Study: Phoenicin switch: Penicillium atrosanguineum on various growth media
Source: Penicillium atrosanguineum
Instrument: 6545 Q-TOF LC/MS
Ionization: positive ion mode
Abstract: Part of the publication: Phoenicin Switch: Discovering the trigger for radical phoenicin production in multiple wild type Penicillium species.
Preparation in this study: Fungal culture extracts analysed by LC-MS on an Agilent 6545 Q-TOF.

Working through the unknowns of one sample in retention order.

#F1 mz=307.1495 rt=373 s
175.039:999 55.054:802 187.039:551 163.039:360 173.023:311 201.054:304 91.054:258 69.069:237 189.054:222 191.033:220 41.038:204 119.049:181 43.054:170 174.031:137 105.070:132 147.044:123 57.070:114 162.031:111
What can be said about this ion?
Low-mass fragments fit 91.054 C7H7+, 69.069 C5H9+, 55.054 C4H7+. Formula: undetermined. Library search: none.

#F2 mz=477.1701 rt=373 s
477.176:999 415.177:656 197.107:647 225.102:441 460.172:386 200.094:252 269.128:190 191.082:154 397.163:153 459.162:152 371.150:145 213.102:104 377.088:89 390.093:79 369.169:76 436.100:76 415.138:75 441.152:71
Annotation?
Precursor loses H2O to 459.162. Tentative formulas, best first: C26H23F2N4O3+ (score 0.19, explains 97%). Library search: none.

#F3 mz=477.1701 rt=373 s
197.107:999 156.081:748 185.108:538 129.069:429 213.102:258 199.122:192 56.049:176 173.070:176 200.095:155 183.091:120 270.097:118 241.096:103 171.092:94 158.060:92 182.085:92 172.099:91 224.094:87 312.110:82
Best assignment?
Reads as calcium adduct ion (CaC13H33N4O12+). Estimated probability 0.58.

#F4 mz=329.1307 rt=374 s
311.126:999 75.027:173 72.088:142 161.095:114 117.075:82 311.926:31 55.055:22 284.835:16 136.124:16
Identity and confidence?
Best ion formula, uncertain: C18H21N2O2S+. A better scan would help confirm this. Much of the strong signal is not assigned to this ion.

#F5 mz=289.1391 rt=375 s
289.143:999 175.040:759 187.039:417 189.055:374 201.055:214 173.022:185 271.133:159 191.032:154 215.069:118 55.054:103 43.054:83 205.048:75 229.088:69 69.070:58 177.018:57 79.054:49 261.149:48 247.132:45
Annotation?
Low-mass fragments fit 69.070 C5H9+, 55.054 C4H7+, 43.054 C3H7+. Formula: undetermined. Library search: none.

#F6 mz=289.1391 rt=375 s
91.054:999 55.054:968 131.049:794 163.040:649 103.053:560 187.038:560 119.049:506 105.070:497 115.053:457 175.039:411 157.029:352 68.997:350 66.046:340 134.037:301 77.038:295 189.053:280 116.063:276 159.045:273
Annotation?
Low-mass fragments fit 105.070 C8H9+, 91.054 C7H7+, 55.054 C4H7+. Formula: undetermined. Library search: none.

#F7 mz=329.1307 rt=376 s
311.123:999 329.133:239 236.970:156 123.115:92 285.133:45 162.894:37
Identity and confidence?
Best ion formula, uncertain: C18H21N2O2S+. Estimated probability 0.75.

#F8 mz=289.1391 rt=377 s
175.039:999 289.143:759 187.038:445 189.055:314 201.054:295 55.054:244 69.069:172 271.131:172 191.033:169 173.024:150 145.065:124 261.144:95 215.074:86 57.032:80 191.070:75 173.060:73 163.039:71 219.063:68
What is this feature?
Low-mass fragments fit 69.069 C5H9+, 55.054 C4H7+. Formula: undetermined. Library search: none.

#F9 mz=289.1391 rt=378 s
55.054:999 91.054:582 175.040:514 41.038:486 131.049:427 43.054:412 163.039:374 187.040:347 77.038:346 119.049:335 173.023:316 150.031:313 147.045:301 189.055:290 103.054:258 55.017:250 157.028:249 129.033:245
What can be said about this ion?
Low-mass fragments fit 91.054 C7H7+, 55.054 C4H7+, 41.038 C3H5+. Formula: undetermined. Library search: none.

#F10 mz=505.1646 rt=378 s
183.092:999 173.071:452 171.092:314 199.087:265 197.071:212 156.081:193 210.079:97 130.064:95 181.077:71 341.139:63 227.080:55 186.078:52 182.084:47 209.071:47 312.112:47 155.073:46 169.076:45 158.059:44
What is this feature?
Low-mass fragments fit 156.081 C11H10N+, 130.064 C9H8N+. Formula: undetermined. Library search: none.

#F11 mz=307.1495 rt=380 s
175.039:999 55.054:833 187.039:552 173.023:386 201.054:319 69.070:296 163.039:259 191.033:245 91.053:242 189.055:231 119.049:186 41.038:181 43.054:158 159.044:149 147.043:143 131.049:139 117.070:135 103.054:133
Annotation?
Low-mass fragments fit 91.053 C7H7+, 69.070 C5H9+, 55.054 C4H7+. Formula: undetermined. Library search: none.

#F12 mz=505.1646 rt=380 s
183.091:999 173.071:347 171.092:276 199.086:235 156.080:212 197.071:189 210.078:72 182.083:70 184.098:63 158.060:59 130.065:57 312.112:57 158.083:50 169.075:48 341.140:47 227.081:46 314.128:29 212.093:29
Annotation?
Low-mass fragments fit 156.080 C11H10N+, 130.065 C9H8N+. Tentative formulas, best first: C20H29N2O13+ (score 0.16, explains 94%). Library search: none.

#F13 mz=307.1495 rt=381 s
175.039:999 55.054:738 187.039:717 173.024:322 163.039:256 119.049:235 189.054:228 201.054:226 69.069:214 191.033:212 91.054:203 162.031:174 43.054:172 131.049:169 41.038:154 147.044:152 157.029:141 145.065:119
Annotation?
Best ion formula, uncertain: C15H24NaO5+. The call may need more than this one scan.

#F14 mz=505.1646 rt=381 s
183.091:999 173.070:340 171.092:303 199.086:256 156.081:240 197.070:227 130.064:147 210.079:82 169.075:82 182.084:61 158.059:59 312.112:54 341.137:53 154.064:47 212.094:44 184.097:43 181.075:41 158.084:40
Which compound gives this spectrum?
Low-mass fragments fit 156.081 C11H10N+, 130.064 C9H8N+. Tentative formulas, best first: C20H29N2O13+ (score 0.18, explains 94%). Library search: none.

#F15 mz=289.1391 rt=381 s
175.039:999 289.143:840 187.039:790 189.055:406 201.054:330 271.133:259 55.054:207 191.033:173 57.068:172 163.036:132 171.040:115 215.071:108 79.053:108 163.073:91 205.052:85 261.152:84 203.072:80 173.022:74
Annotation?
Low-mass fragments fit 171.040 C6H7N2O4+, 55.054 C4H7+. Formula: undetermined. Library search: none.
